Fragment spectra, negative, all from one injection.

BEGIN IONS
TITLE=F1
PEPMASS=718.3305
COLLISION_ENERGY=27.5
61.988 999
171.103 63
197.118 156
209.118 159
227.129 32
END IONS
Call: Ranked ion formulas (unconfirmed): C33H52NO16- (score 0.56, explains 92%). If C33H52NO16-: main product ions: 209.118 C12H17O3-, 197.118 C11H17O3-, 171.103 C9H15O3-.

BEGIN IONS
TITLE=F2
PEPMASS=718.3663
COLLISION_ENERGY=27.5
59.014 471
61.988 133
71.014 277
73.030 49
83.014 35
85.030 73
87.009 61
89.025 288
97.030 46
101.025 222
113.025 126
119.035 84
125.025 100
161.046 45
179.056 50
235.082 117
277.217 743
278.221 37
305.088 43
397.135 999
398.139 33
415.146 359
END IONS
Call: Ranked ion formulas (unconfirmed): C34H56NO15- (score 0.84, explains 98%). If C34H56NO15-: assigned ions: 415.146 C15H27O13-, 397.135 C15H25O12-, 305.088 C12H17O9-, 277.217 C18H29O2-, 235.082 C9H15O7-, 179.056 C6H11O6-, 161.046 C6H9O5-, 125.025 C6H5O3-, 119.035 C4H7O4-, 113.025 C5H5O3-, 101.025 C4H5O3-, 97.030 C5H5O2-, 89.025 C3H5O3-, 87.009 C3H3O3-, 85.030 C4H5O2-, 73.030 C3H5O2-, 71.014 C3H3O2-, 59.014 C2H3O2-.

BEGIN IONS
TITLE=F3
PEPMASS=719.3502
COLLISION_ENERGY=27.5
59.014 83 C2H3O2-
69.035 54 C4H5O-
71.014 51 C3H3O2-
83.050 49 C5H7O-
89.024 32
101.025 49 C4H5O3-
151.113 34
161.097 41 C11H13O-
163.113 57 C11H15O-
179.108 82 C11H15O2-
197.118 689 C11H17O3-
209.118 657 C12H17O3-
227.128 49
241.109 37
687.324 999 C33H51O15- (CH4O lost)
688.326 92
719.350 197 precursor
END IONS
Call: Ion formula probably C34H55O16-. Confidence 0.59.

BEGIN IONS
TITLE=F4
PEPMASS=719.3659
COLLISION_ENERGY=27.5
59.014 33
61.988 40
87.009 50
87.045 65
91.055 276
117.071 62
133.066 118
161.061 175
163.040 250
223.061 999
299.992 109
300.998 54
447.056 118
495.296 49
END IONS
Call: Fragments with one fitting formula: 117.071 C9H9-, 91.055 C7H7-, 87.045 C4H7O2-.

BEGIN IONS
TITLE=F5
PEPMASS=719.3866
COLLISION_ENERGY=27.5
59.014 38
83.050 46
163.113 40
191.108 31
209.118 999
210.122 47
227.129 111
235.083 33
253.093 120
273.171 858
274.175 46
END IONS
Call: Ranked ion formulas (unconfirmed): C35H59O15- (score 0.88, explains 92%). If C35H59O15-: peaks explained: 273.171 C14H25O5-, 253.093 C9H17O8-, 227.129 C12H19O4-, 209.118 C12H17O3-, 163.113 C11H15O-, 83.050 C5H7O-.

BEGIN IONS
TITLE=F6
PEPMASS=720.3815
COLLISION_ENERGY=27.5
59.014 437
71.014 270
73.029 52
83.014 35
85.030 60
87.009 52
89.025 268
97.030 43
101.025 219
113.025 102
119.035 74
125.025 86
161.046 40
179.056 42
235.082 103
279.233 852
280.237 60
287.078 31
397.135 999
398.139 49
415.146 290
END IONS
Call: Fragments with one fitting formula: 125.025 C6H5O3-, 119.035 C4H7O4-, 113.025 C5H5O3-, 101.025 C4H5O3-, 89.025 C3H5O3-, 87.009 C3H3O3-, 85.030 C4H5O2-, 73.029 C3H5O2-, 71.014 C3H3O2-, 59.014 C2H3O2-. Often a marker: 89.025 (lactate); isomers are possible.

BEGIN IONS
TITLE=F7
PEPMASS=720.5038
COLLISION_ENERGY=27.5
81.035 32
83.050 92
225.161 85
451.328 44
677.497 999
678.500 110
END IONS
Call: Neutral losses: HNCO to 677.497. Fragments with one fitting formula: 83.050 C5H7O-.

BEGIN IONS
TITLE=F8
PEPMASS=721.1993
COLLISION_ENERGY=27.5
57.034 64 C3H5O-
83.014 40 C4H3O2-
109.030 41 C6H5O2-
125.025 418 C6H5O3-
137.025 60 C7H5O3-
147.008 41
151.004 173
152.012 46
153.020 70 C7H5O4-
165.019 99 C8H5O4-
167.035 46 C8H7O4-
169.014 39
175.004 183
178.999 139
191.035 101 C10H7O4-
193.014 999 C9H5O5-
215.036 56 C12H7O4-
257.046 43 C14H9O5-
301.002 37
301.036 176 C15H9O7-
319.045 139 C15H11O8-
721.200 51 precursor
END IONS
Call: Ion formula probably C33H37O18-. Confidence 0.84.

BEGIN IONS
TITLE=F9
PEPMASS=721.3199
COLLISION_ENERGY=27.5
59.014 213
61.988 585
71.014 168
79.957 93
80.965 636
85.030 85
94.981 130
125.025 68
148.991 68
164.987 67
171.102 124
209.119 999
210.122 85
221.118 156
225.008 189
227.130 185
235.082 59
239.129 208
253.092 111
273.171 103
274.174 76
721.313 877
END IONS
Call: Fragments with one fitting formula: 125.025 C6H5O3-, 85.030 C4H5O2-, 71.014 C3H3O2-, 59.014 C2H3O2-.

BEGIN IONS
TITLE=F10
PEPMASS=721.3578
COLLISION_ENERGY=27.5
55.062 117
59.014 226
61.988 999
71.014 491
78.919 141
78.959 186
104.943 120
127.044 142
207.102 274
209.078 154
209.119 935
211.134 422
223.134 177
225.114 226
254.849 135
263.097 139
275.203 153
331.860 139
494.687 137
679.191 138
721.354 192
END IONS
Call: Fragments with one fitting formula: 71.014 C3H3O2-, 59.014 C2H3O2-.

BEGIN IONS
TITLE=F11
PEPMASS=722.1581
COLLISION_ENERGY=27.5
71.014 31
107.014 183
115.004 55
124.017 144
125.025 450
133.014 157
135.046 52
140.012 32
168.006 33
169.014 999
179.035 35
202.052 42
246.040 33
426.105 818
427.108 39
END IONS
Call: Ranked ion formulas (unconfirmed): C31H32NO19- (score 0.79, explains 95%). The first would be C31H33NO19 as [M-H]-. If C31H32NO19-: fragments: 426.105 C18H20NO11-, 202.052 C11H8NO3-, 169.014 C7H5O5-, 135.046 C8H7O2-, 133.014 C4H5O5-, 125.025 C6H5O3-, 115.004 C4H3O4-.

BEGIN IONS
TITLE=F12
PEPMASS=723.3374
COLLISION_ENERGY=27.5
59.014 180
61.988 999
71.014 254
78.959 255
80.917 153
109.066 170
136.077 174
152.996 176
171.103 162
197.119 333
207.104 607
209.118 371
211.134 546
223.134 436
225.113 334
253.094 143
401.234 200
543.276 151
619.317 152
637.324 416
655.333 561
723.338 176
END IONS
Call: Neutral losses: C6H12O6 to 543.276. Fragments with one fitting formula: 171.103 C9H15O3-, 136.077 C8H10NO-, 71.014 C3H3O2-, 59.014 C2H3O2-.

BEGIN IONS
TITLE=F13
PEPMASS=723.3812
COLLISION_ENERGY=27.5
59.014 132 C2H3O2-
61.988 124
71.014 59 C3H3O2-
83.050 51 C5H7O-
89.025 36
96.960 46
101.025 33
125.024 50 C6H5O3-
169.014 52 C7H5O5-
169.124 31
171.103 54 C9H15O3-
201.113 223 C10H17O4-
209.118 999 C12H17O3-
210.122 53
227.129 130 C12H19O4-
235.082 34
253.094 92 C9H17O8-
445.207 36
501.324 100
END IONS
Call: Ion formula probably C34H59O16-. Confidence 0.75.

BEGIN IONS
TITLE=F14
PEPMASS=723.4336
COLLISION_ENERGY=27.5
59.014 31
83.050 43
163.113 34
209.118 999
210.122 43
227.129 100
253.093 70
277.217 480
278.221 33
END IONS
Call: Ranked ion formulas (unconfirmed): C40H59N4O8- (score 0.10, explains 100%).

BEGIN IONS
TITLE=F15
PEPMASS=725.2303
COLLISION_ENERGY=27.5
59.014 125 C2H3O2-
71.014 71 C3H3O2-
73.030 41 C3H5O2-
89.025 36
95.014 31
101.025 42 C4H5O3-
107.014 246
123.009 168
124.017 64
125.025 851 C6H5O3-
141.019 33
151.004 100
168.007 34
169.014 999 C7H5O5-
170.018 32
209.119 37
485.328 54
503.339 297
555.115 41
573.125 83
573.220 101 C26H37O14- (C7H4O4 lost)
725.232 867 precursor
END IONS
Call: C33H41O18-; most likely C33H42O18 as [M-H]-. No structure assigned. Confidence 0.88.

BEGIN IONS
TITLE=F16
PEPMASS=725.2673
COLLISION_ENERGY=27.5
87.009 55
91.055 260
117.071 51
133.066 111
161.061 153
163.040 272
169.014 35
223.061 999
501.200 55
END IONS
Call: Ranked ion formulas (unconfirmed): C34H45O17- (score 0.85, explains 90%). The first would be C34H46O17 as [M-H]-. If C34H45O17-: fragments: 501.200 C23H33O12-, 223.061 C11H11O5-, 163.040 C9H7O3-, 161.061 C10H9O2-, 133.066 C9H9O-, 117.071 C9H9-, 91.055 C7H7-, 87.009 C3H3O3-.

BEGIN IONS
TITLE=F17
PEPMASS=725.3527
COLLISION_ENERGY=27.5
59.014 169 C2H3O2-
61.988 333
71.014 138 C3H3O2-
83.051 66 C5H7O-
99.008 65 C4H3O3-
109.066 106 C7H9O-
163.112 76
171.103 67 C9H15O3-
197.119 86 C11H17O3-
199.098 70 C10H15O4-
207.102 258 C12H15O3-
209.118 999 C12H17O3-
211.134 814 C12H19O3-
225.114 318 C12H17O4-
227.129 238 C12H19O4-
227.971 48
235.083 81 C9H15O7-
253.093 161 C9H17O8-
447.224 86 C21H35O10-
639.336 64
651.308 57
725.351 312 precursor
END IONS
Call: Ion formula probably C34H58ClO14-. Confidence 0.51.

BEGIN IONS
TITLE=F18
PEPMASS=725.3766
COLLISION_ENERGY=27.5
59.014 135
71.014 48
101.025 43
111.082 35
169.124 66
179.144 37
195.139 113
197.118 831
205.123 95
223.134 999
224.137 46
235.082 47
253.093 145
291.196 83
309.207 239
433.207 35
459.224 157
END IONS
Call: Ranked ion formulas (unconfirmed): C37H57O14- (score 0.53, explains 97%). The first would be C37H58O14 as [M-H]-. If C37H57O14-: peaks explained: 459.224 C22H35O10-, 309.207 C18H29O4-, 291.196 C18H27O3-, 253.093 C9H17O8-, 235.082 C9H15O7-, 223.134 C13H19O3-, 205.123 C13H17O2-, 197.118 C11H17O3-, 195.139 C12H19O2-, 169.124 C10H17O2-, 101.025 C4H5O3-, 71.014 C3H3O2-, 59.014 C2H3O2-.

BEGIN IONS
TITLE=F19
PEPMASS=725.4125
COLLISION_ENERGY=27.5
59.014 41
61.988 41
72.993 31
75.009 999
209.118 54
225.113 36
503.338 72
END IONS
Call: Ranked ion formulas (unconfirmed): C38H61O13- (score 0.86, explains 85%). If C38H61O13-: main product ions: 503.338 C30H47O6-, 209.118 C12H17O3-, 75.009 C2H3O3-, 59.014 C2H3O2-.

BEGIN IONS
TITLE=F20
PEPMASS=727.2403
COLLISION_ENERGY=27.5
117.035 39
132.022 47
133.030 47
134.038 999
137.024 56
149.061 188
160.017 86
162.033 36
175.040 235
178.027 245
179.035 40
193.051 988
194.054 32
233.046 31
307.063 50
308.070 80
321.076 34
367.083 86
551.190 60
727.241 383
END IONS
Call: Ranked ion formulas (unconfirmed): C28H43N2O20- (score 0.09, explains 97%).

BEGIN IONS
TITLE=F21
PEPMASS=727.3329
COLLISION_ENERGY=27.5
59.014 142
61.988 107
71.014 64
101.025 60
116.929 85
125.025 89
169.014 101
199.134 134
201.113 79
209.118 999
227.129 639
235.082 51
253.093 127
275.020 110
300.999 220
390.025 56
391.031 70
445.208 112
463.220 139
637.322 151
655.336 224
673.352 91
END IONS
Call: Ranked ion formulas (unconfirmed): C39H51O13- (score 0.75, explains 88%). If C39H51O13-: assigned ions: 463.220 C21H35O11-, 445.208 C21H33O10-, 391.031 C17H11O11-, 275.020 C13H7O7-, 253.093 C9H17O8-, 235.082 C9H15O7-, 227.129 C12H19O4-, 209.118 C12H17O3-, 201.113 C10H17O4-, 199.134 C11H19O3-, 169.014 C7H5O5-, 125.025 C6H5O3-, 101.025 C4H5O3-, 71.014 C3H3O2-, 59.014 C2H3O2-.

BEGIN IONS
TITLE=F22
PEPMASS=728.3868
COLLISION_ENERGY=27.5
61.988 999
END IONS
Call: No annotation.

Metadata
Species named by the depositors: Stachyurus yunnanensis
Instrument: Q Exactive
Data set: Reference metabolome of Stachyurus yunnanensis, several tissues, redundant spectra removed
